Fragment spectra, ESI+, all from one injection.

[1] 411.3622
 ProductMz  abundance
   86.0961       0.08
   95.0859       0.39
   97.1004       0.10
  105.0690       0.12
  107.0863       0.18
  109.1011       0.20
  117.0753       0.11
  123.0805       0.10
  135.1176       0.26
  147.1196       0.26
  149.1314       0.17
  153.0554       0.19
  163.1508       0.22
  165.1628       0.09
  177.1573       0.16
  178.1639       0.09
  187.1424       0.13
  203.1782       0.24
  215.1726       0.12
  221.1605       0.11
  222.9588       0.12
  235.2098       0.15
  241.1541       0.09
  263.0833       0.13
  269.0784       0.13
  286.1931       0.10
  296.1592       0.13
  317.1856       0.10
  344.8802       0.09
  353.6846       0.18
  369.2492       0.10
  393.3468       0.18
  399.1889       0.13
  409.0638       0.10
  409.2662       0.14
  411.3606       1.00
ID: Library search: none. No formula scored well. Small ions: 153.0554 C8H9O3+, 135.1176 C10H15+, 123.0805 C8H11O+, 109.1011 C8H13+, 107.0863 C8H11+, 95.0859 C7H11+, 86.0961 C5H12N+. tR 8.3 min.

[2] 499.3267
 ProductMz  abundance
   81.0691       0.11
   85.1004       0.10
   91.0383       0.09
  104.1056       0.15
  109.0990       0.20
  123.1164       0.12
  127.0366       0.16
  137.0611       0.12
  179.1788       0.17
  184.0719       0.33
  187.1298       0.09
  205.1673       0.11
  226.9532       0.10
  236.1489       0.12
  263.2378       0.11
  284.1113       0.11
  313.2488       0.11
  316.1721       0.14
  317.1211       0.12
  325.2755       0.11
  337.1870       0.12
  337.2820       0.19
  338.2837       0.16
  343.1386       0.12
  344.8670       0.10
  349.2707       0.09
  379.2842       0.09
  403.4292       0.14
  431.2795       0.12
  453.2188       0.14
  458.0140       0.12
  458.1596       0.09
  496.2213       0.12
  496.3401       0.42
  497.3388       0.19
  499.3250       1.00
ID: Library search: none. No formula scored well. Small ions: 123.1164 C9H15+, 91.0383 C3H7O3+. tR 7.4 min.

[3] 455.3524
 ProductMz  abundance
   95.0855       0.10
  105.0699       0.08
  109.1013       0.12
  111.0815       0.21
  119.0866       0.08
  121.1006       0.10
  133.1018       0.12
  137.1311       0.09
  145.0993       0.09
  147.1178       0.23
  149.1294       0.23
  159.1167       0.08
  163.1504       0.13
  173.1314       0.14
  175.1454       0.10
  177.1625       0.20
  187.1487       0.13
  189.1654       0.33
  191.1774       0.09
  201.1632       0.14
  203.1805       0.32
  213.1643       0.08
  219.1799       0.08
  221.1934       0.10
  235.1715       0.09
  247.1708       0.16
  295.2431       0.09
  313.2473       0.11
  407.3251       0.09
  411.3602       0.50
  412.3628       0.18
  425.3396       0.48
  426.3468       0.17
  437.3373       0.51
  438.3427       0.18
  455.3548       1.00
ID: C30H47O3+; most likely C30H46O3 as [M+H]+. No structure assigned. tR 8.3 min.

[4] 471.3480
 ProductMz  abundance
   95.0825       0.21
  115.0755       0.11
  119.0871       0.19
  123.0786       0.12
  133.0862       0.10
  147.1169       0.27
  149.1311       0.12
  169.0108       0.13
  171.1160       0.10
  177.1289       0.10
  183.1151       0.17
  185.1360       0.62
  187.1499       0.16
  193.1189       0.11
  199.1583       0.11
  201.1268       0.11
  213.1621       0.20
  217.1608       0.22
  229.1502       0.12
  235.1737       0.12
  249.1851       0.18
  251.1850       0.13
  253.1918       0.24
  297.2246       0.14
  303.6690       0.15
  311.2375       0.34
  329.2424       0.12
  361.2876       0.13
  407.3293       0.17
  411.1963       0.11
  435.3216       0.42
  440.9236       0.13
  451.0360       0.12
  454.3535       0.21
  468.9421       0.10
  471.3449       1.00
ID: Ion formula C30H47O4+; adduct and structure open. tR 8.1 min.

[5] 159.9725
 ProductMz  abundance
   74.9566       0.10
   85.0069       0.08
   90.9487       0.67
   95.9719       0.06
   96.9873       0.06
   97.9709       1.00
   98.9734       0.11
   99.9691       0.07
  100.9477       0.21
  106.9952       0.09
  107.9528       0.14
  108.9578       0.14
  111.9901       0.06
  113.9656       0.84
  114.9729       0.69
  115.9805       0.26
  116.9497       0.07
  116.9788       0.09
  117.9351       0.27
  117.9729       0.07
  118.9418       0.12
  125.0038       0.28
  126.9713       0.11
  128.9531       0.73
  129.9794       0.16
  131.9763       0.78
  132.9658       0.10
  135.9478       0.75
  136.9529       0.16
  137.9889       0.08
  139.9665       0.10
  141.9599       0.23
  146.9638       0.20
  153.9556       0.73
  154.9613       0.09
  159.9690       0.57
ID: Likely inorganic or metal-containing ion. tR 15.0 min.

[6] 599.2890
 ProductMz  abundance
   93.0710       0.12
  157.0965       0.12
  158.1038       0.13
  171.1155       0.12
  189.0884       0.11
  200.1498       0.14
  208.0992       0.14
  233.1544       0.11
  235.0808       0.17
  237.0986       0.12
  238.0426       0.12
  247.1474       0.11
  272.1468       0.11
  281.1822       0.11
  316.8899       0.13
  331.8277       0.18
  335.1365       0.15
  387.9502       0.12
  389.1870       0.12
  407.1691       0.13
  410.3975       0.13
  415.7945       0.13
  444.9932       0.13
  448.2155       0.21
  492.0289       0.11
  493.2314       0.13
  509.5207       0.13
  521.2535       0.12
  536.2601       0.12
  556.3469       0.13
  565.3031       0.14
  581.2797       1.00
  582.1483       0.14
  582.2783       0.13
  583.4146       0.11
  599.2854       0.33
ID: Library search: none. No formula scored well. Losses from the precursor: H2O to 581.2797, H2S to 565.3031. tR 9.3 min.

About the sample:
Source: Citrus sinensis
Instrument: maXis 4G
Preparation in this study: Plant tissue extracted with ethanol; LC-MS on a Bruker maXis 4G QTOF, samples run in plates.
Health: Sick
Material: Budwood
Strain: Valencia
Hlb disease rating: 4
Genotype: rootstock: Swingle
Study: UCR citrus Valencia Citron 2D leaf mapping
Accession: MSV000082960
